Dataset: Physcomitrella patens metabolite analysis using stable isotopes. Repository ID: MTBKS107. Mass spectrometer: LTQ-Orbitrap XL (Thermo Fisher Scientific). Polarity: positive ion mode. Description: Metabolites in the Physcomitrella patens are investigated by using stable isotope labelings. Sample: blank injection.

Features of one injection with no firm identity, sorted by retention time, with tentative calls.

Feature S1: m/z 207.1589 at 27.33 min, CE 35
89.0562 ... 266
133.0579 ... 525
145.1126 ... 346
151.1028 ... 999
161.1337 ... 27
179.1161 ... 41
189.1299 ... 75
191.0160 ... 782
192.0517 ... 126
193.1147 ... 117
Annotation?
Tentative composition C10H23O4+. This scan alone may not settle the call. Much of the strong signal is not assigned to this ion.

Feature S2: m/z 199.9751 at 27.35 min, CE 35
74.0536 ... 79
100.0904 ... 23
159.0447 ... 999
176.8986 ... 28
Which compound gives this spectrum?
Reads as inorganic or metal-containing ion. This scan alone may not settle the call. (p = 0.78) The spectrum may be mixed.

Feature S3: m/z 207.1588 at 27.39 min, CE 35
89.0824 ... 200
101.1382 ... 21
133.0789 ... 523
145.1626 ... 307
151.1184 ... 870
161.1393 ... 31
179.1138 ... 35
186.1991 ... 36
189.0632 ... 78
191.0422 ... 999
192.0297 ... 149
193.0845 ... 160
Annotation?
Tentative composition C10H23O4+. This scan alone may not settle the call. Much of the strong signal is not assigned to this ion.

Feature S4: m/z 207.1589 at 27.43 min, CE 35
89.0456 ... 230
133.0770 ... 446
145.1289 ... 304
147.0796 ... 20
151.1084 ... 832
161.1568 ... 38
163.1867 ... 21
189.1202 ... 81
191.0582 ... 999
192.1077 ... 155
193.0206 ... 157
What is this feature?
Tentative composition C10H23O4+. This scan alone may not settle the call. Much of the strong signal is not assigned to this ion.

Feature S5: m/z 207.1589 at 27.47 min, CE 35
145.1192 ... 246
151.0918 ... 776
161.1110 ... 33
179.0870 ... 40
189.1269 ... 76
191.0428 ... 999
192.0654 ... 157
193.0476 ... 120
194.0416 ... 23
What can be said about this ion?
Tentative composition C10H23O4+. This scan alone may not settle the call. Much of the strong signal is not assigned to this ion.

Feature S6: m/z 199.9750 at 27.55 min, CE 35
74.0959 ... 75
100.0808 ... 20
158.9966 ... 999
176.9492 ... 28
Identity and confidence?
Reads as inorganic or metal-containing ion. This scan alone may not settle the call. (p = 0.78) The spectrum may be mixed.

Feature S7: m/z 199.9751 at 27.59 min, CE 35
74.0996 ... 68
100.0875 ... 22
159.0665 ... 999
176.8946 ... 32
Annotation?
Reads as inorganic or metal-containing ion. This scan alone may not settle the call. (p = 0.78) The spectrum may be mixed.

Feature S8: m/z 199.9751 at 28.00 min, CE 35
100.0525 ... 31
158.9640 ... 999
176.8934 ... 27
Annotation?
Reads as inorganic or metal-containing ion. (p = 0.65) The spectrum may be mixed.

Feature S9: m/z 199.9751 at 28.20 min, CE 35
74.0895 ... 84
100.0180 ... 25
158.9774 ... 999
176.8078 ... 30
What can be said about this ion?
Reads as inorganic or metal-containing ion. (p = 0.65) The spectrum may be mixed.

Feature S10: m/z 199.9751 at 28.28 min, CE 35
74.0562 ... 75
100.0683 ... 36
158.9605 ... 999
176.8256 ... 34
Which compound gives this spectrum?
Reads as inorganic or metal-containing ion. (p = 0.65) The spectrum may be mixed.

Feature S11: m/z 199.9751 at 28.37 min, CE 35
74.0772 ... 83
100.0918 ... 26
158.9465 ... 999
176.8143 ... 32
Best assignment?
Reads as inorganic or metal-containing ion. (p = 0.65) The spectrum may be mixed.

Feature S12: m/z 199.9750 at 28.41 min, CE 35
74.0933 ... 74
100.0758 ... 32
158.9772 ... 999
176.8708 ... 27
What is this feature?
Reads as inorganic or metal-containing ion. This scan alone may not settle the call. (p = 0.78) The spectrum may be mixed.

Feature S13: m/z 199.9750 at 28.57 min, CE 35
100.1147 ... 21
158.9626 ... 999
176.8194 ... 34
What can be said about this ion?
Reads as inorganic or metal-containing ion. (p = 0.80) The spectrum may be mixed.

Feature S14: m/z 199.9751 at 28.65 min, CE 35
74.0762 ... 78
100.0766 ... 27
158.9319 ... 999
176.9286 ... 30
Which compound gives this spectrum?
Reads as inorganic or metal-containing ion. (p = 0.65) The spectrum may be mixed.

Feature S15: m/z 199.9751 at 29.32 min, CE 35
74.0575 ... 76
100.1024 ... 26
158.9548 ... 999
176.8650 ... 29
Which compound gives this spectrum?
Reads as inorganic or metal-containing ion. (p = 0.65) The spectrum may be mixed.

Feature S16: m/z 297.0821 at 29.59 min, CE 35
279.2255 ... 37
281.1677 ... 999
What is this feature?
Reads as siloxane background ion. This scan alone may not settle the call. (p = 0.93)

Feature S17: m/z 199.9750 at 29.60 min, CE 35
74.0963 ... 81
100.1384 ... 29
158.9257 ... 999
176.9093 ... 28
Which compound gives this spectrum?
Reads as inorganic or metal-containing ion. (p = 0.65) The spectrum may be mixed.

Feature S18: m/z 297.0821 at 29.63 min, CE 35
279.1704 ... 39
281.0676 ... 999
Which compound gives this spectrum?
Reads as siloxane background ion. This scan alone may not settle the call. (p = 0.93)

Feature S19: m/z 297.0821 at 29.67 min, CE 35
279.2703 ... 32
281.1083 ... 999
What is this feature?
Reads as siloxane background ion. This scan alone may not settle the call. (p = 0.93)
